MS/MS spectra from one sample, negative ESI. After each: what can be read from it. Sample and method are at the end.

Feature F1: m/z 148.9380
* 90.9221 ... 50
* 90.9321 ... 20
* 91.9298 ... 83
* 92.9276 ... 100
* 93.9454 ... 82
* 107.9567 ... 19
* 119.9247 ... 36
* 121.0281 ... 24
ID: Likely inorganic or metal-containing ion. Estimated probability 0.80. The spectrum may be mixed. RT = 5.9 min Energy setting: 21.5.

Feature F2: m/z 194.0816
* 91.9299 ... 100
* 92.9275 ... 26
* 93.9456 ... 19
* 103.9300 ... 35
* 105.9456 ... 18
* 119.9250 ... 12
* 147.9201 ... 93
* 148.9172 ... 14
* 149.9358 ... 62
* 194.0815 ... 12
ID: Likely inorganic or metal-containing ion. Estimated probability 0.80. The spectrum may be mixed. RT = 5.8 min Energy setting: 21.5.

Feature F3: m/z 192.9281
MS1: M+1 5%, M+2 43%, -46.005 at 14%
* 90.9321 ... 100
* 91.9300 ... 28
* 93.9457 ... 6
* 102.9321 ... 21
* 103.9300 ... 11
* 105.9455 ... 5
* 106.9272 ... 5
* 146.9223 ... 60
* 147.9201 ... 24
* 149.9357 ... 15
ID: Likely inorganic or metal-containing ion. Estimated probability 0.80. RT = 5.8 min Energy setting: 21.5.

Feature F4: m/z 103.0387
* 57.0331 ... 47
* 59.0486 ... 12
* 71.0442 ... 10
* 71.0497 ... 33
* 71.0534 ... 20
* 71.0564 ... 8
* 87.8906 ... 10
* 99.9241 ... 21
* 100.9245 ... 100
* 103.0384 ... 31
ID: Mass differences fit CH2O2 to 57.0331. The spectrum may be mixed. RT = 5.7 min Energy setting: 21.5.

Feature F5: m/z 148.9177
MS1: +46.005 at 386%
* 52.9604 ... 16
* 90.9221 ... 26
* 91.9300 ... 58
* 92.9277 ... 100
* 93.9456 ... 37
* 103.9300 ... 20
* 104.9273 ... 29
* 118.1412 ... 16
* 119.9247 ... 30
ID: Likely inorganic or metal-containing ion. Estimated probability 0.80. RT = 5.8 min Energy setting: 21.5.

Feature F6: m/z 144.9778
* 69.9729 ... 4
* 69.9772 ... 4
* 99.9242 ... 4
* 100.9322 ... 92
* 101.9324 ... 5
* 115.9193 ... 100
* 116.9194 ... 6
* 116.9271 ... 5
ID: Likely inorganic or metal-containing ion. Estimated probability 0.80. The spectrum may be mixed. RT = 5.8 min Energy setting: 21.5.

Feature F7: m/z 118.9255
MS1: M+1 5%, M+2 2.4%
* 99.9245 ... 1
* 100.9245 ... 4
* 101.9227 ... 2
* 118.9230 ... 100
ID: Likely inorganic or metal-containing ion. Estimated probability 0.80. RT = 5.8 min Energy setting: 21.5.

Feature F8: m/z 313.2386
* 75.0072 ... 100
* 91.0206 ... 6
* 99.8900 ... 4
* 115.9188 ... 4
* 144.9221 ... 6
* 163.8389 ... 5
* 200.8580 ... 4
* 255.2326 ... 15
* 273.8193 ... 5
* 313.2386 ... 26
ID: Likely formula C18H34O4 ([M-H]-, ion C18H33O4-). Much of the strong signal is not assigned to this ion. RT = 5.6 min Energy setting: 21.5.

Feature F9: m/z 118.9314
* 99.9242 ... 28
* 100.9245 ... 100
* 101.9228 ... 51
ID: Likely inorganic or metal-containing ion. Estimated probability 0.80. The spectrum may be mixed. RT = 5.8 min Energy setting: 21.5.

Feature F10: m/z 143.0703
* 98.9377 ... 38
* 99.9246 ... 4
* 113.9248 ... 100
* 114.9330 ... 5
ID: Likely inorganic or metal-containing ion. Estimated probability 0.80. The spectrum may be mixed. RT = 5.7 min Energy setting: 21.5.

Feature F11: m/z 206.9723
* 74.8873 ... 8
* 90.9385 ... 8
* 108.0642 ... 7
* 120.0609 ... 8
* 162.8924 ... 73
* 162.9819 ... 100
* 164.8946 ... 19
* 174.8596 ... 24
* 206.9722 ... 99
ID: Likely inorganic or metal-containing ion. Estimated probability 0.80. The spectrum may be mixed. RT = 5.8 min Energy setting: 21.5.

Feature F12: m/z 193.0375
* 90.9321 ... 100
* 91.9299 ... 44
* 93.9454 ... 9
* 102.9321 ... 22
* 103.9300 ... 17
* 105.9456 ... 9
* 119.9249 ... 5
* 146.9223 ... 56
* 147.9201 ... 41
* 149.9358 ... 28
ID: Likely inorganic or metal-containing ion. Estimated probability 0.80. The spectrum may be mixed. RT = 5.7 min Energy setting: 21.5.

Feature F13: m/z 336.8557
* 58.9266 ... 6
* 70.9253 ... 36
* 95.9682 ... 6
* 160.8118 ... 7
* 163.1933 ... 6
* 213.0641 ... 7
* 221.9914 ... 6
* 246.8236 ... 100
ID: Likely inorganic or metal-containing ion. Estimated probability 0.65. RT = 5.9 min Energy setting: 21.5.

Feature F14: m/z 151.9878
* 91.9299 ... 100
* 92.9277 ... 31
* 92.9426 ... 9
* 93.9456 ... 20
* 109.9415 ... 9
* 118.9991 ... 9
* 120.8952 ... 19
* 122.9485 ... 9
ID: Likely inorganic or metal-containing ion. Estimated probability 0.80. RT = 5.6 min Energy setting: 21.5.

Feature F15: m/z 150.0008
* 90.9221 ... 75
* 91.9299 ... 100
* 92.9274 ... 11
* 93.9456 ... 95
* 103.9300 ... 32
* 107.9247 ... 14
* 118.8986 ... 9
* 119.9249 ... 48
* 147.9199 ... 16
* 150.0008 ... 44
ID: Likely inorganic or metal-containing ion. Estimated probability 0.80. The spectrum may be mixed. RT = 5.6 min Energy setting: 21.5.

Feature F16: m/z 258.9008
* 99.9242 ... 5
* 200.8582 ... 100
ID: Likely inorganic or metal-containing ion. This scan alone may not settle the call. Estimated probability 0.78. RT = 5.8 min Energy setting: 21.5.

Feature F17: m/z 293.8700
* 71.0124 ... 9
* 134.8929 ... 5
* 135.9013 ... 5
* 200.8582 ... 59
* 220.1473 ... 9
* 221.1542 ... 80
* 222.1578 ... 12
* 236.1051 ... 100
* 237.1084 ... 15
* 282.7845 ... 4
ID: Likely inorganic or metal-containing ion. Estimated probability 0.80. The spectrum may be mixed. RT = 5.6 min Energy setting: 21.5.

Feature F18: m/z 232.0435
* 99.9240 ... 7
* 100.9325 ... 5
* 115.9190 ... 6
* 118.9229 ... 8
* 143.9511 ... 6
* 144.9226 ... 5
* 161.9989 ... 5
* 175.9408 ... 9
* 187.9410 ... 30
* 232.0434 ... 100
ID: Likely inorganic or metal-containing ion. Estimated probability 0.80. The spectrum may be mixed. RT = 5.8 min Energy setting: 21.5.

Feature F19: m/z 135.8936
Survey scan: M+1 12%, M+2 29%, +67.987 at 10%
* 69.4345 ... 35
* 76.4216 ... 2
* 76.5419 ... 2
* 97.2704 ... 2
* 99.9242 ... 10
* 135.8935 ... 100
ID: Likely inorganic or metal-containing ion. This scan alone may not settle the call. Estimated probability 0.78. RT = 5.8 min Energy setting: 21.5.

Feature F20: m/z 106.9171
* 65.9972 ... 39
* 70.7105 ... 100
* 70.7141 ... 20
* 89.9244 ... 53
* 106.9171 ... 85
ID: Likely inorganic or metal-containing ion. This scan alone may not settle the call. Estimated probability 0.78. RT = 5.8 min Energy setting: 21.5.

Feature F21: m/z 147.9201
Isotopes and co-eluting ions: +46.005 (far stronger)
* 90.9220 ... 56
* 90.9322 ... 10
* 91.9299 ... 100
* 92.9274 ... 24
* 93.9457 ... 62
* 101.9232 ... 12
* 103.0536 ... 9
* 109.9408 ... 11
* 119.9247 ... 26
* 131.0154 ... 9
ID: Likely inorganic or metal-containing ion. Estimated probability 0.80. RT = 5.8 min Energy setting: 21.5.

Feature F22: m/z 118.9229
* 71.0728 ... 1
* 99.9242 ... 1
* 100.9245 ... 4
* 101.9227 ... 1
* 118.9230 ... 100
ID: Likely inorganic or metal-containing ion. Estimated probability 0.80. RT = 5.7 min Energy setting: 21.5.

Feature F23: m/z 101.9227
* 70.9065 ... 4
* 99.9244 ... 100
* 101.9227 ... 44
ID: Likely inorganic or metal-containing ion. This scan alone may not settle the call. Estimated probability 0.78. The spectrum may be mixed. RT = 5.8 min Energy setting: 21.5.

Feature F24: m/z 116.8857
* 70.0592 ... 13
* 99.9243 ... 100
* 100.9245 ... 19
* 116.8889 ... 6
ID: Likely inorganic or metal-containing ion. Estimated probability 0.80. The spectrum may be mixed. RT = 5.8 min Energy setting: 21.5.

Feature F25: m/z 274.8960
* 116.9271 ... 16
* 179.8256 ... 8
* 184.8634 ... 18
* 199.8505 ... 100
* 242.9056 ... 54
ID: Likely inorganic or metal-containing ion. Estimated probability 0.80. RT = 5.9 min Energy setting: 21.5.

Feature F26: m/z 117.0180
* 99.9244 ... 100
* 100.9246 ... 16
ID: Likely inorganic or metal-containing ion. This scan alone may not settle the call. Estimated probability 0.78. The spectrum may be mixed. RT = 5.7 min Energy setting: 21.5.

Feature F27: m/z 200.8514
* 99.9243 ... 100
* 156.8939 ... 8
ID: Likely inorganic or metal-containing ion. This scan alone may not settle the call. Estimated probability 0.78. The spectrum may be mixed. RT = 5.6 min Energy setting: 21.5.

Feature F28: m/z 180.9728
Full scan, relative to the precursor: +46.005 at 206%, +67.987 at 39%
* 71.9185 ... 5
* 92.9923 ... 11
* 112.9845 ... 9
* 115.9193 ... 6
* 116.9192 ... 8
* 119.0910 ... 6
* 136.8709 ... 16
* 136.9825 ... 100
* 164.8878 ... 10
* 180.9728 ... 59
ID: Likely inorganic or metal-containing ion. Estimated probability 0.80. RT = 5.6 min Energy setting: 21.5.

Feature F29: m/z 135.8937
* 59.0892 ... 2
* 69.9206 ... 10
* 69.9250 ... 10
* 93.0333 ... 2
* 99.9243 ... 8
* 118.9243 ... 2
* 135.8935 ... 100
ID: Likely inorganic or metal-containing ion. Estimated probability 0.80. RT = 5.6 min Energy setting: 21.5.

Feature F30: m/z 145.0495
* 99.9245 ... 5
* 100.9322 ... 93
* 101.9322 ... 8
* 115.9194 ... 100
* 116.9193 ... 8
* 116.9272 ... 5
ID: Likely inorganic or metal-containing ion. Estimated probability 0.80. The spectrum may be mixed. RT = 5.7 min Energy setting: 21.5.

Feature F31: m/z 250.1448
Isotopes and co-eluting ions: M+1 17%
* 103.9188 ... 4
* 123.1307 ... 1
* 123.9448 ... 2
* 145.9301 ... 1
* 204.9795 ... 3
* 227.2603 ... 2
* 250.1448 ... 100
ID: Likely inorganic or metal-containing ion. This scan alone may not settle the call. Estimated probability 0.78. RT = 5.8 min Energy setting: 21.5.

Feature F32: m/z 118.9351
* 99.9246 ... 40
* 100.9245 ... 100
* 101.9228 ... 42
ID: Likely inorganic or metal-containing ion. This scan alone may not settle the call. Estimated probability 0.78. The spectrum may be mixed. RT = 5.7 min Energy setting: 21.5.

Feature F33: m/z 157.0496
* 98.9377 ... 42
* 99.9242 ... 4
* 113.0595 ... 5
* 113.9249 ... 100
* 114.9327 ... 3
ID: Likely inorganic or metal-containing ion. Estimated probability 0.80. The spectrum may be mixed. RT = 5.9 min Energy setting: 21.5.

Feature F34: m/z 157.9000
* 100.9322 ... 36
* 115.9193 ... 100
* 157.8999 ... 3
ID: Likely inorganic or metal-containing ion. Estimated probability 0.80. RT = 5.9 min Energy setting: 21.5.

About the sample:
Species: Solanum lycopersicum
MS platform: Thermo Q Exactive Plus Orbitrap
Method: C30 reversed phase, negative mode
Strain: Moneymaker
Extract: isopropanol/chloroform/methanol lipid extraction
Treatment: control (no waterlogging)
Material: roots
Sample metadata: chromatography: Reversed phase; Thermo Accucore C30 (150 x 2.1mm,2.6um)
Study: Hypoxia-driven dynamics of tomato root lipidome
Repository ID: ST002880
